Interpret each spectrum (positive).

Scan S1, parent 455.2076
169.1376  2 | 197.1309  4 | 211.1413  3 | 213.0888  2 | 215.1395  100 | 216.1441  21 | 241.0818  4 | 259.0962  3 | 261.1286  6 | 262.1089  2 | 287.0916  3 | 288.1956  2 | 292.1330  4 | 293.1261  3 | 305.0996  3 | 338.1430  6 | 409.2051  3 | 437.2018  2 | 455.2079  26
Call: C20H31N4O8+; most likely C20H30N4O8 as [M+H]+. No structure assigned. Class: Polypeptides. Estimated probability 0.90. Elutes at 144 s.
Structure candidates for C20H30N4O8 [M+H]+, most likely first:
CC(C)C(NC(=O)C1CCCN1C(=O)C(CCC(=O)O)NC(=O)C1CCC(=O)N1)C(=O)O (in silico), p=0.22
not listed, p=0.78
Annotated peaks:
292.1330 C19H18NO2+
241.0818 C10H13N2O5+
215.1395 C10H19N2O3+

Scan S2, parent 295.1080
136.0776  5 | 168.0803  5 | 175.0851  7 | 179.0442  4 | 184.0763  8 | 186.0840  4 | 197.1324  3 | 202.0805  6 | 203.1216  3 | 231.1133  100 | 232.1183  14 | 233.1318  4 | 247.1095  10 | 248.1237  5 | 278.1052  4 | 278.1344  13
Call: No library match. Formula candidates: C14H19N2O3S+ 0.24. Elutes at 138 s.

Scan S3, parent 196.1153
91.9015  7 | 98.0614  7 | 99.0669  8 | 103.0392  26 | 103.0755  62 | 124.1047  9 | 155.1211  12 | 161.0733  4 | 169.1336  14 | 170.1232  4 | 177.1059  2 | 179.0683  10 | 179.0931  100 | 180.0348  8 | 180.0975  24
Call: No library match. Formula candidates: C7H18NO5+ 0.22. Elutes at 148 s.

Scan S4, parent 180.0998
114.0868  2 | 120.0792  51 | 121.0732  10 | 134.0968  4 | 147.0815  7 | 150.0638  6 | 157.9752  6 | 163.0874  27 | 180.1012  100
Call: The ion is C10H14NO2+. This scan alone may not settle the call. Elutes at 123 s.

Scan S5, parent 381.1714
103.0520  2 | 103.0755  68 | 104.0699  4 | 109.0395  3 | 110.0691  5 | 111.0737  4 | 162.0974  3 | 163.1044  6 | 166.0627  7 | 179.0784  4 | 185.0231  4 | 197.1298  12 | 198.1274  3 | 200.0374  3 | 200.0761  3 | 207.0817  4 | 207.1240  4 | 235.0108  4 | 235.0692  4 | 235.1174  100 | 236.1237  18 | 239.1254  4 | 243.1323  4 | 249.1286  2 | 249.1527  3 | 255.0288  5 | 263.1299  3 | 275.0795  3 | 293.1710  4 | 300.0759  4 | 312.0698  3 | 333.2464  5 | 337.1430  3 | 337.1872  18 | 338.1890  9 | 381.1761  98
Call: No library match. Formula: undetermined. Neutral losses: CO2 to 337.1872, C6H10O4 to 235.1174. Elutes at 154 s.

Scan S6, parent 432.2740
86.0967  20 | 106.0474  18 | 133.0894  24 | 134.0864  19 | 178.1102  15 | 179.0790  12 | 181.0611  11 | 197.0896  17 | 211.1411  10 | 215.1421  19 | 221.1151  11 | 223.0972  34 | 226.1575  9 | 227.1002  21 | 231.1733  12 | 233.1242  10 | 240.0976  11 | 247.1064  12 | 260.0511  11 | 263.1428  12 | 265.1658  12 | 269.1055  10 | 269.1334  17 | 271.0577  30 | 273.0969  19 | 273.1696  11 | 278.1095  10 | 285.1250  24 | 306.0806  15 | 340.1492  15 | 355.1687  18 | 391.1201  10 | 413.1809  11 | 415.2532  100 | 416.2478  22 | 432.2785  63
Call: Ion formula probably C18H42NO10+. This scan alone may not settle the call. Elutes at 166 s.

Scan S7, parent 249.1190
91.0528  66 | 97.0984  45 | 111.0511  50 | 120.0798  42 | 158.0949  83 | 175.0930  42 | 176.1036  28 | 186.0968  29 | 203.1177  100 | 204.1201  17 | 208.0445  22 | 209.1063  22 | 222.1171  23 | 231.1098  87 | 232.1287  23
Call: Ion formula probably C13H17N2O3+. This scan alone may not settle the call. Elutes at 131 s.

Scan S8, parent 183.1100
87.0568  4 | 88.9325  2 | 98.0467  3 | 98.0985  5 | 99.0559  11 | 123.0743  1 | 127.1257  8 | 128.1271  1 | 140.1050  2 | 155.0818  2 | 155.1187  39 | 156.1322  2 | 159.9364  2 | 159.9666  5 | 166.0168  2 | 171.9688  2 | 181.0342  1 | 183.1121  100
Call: Ion formula probably C9H15N2O2+. Estimated probability 0.64. Elutes at 150 s.
Structure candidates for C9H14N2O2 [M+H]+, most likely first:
Cyclo(dehydroala-Leu), C=C1NC(=O)C(CC(C)C)NC1=O, p=0.15
not listed, p=0.85
Annotated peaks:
183.1121 precursor
155.1187 C8H15N2O+
155.0818 C7H11N2O2+
99.0559 C4H7N2O+
87.0568 C3H7N2O+

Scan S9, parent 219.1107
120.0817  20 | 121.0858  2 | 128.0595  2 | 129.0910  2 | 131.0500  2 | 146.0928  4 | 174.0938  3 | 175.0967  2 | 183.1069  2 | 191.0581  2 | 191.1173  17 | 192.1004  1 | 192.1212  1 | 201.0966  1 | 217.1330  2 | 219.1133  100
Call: C12H15N2O2+; most likely C12H14N2O2 as [M+H]+. No structure assigned. Estimated probability 0.86. Elutes at 153 s.
Structure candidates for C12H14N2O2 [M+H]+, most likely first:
Rogletimide, CCC1(c2ccncc2)CCC(=O)NC1=O, p=0.25
Cyclo(L-Phe-Ala), CC1NC(=O)C(Cc2ccccc2)NC1=O, p=0.09
not listed, p=0.66
Annotated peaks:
219.1133 precursor
192.1004 C11H14NO2+
191.1173 C11H15N2O+
131.0500 C9H7O+
120.0817 C8H10N+

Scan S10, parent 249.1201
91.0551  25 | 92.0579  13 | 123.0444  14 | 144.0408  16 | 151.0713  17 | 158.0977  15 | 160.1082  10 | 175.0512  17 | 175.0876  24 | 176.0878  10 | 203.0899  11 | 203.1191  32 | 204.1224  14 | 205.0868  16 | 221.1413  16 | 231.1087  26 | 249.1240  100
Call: C13H17N2O3+; most likely C13H16N2O3 as [M+H]+. No structure assigned. This scan alone may not settle the call. Estimated probability 0.82. Elutes at 130 s.
Structure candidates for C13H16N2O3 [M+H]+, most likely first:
3-benzyl-6-(2-hydroxyethyl)piperazine-2,5-dione, O=C1NC(Cc2ccccc2)C(=O)NC1CCO, p=0.19
5-benzyl-3-(2-hydroxypropyl)imidazolidine-2,4-dione, CC(O)CN1C(=O)NC(Cc2ccccc2)C1=O, p=0.07
not listed, p=0.74
Annotated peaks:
249.1240 precursor
205.0868 C12H13O3+
203.1191 C12H15N2O+
175.0876 C10H11N2O+
175.0512 C9H7N2O2+
158.0977 C11H12N+
123.0444 C7H7O2+
91.0551 C7H7+

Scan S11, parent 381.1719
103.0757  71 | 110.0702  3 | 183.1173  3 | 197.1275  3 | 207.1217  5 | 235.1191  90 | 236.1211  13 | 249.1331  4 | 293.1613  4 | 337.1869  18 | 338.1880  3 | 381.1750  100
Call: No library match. Formula: undetermined. Neutral losses: CO2 to 337.1869, C6H10O4 to 235.1191. Elutes at 153 s.

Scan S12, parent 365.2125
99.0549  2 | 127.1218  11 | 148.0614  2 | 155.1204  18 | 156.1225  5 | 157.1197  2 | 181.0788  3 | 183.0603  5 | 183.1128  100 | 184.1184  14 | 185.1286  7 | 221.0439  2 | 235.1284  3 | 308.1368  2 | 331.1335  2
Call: The ion is C18H29N4O4+. This scan alone may not settle the call. Estimated probability 0.94. Elutes at 156 s.
Annotated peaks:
185.1286 C9H17N2O2+
183.1128 C9H15N2O2+
127.1218 C7H15N2+

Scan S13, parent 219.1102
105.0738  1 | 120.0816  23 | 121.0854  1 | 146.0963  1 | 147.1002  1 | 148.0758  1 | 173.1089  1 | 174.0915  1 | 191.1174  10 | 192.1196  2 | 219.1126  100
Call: C12H15N2O2+; most likely C12H14N2O2 as [M+H]+. No structure assigned. Estimated probability 0.79. Elutes at 152 s.
Structure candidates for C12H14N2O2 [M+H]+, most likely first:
Cyclo(L-Phe-Ala), CC1NC(=O)C(Cc2ccccc2)NC1=O, p=0.48
not listed, p=0.52
Annotated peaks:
219.1126 precursor
191.1174 C11H15N2O+
174.0915 C11H12NO+
146.0963 C10H12N+
120.0816 C8H10N+

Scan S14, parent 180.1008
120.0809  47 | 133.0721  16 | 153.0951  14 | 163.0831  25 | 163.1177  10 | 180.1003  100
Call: C10H14NO2+; most likely C10H13NO2 as [M+H]+. No structure assigned. Elutes at 121 s.

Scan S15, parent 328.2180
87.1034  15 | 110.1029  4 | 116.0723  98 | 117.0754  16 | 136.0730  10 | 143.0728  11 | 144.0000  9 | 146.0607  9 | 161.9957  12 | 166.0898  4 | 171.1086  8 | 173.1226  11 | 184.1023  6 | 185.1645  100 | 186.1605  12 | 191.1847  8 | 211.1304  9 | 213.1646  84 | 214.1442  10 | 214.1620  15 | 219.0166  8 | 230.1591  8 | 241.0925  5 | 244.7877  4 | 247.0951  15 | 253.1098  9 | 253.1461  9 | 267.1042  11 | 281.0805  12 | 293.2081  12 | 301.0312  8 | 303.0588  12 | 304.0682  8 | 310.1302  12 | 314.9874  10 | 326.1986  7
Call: Ion formula probably C16H30N3O4+. Estimated probability 0.58. Elutes at 143 s.
Structure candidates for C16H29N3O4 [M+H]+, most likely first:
Val-Ile-Pro, CCC(C)C(NC(=O)C(N)C(C)C)C(=O)N1CCCC1C(=O)O, p=0.19
Ile-Val-Pro, CCC(C)C(N)C(=O)NC(C(=O)N1CCCC1C(=O)O)C(C)C, p=0.11
Leu-Val-Pro, CC(C)CC(N)C(=O)NC(C(=O)N1CCCC1C(=O)O)C(C)C, p=0.09
Val-Leu-Pro, CC(C)CC(NC(=O)C(N)C(C)C)C(=O)N1CCCC1C(=O)O, p=0.06
not listed, p=0.55
Annotated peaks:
253.1461 C14H21O4+
214.1442 C11H20NO3+
186.1605 C9H20N3O+
185.1645 C10H21N2O+
146.0607 C9H8NO+
136.0730 C3H10N3O3+
116.0723 C5H10NO2+

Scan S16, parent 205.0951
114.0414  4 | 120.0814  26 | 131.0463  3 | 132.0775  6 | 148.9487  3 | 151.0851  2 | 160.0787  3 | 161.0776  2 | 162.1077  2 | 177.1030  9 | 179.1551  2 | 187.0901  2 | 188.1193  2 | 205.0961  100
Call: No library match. Formula candidates: C11H13N2O2+ 0.69. The first would be C11H12N2O2 as [M+H]+. If C11H13N2O2+: fragments: 177.1030 C10H13N2O+, 120.0814 C8H10N+. Neutral losses: CO to 177.1030. Elutes at 128 s.

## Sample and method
MS platform: maXis
Preparation in this study: Mouse samples and SA113 culture extracts (EtOAc/CHCl3 or MeOH) analysed by LC-MS on a maXis qTOF instrument.
Sample: run type: medium control; strain: SA113; extract: ethyl acetate/chloroform
Data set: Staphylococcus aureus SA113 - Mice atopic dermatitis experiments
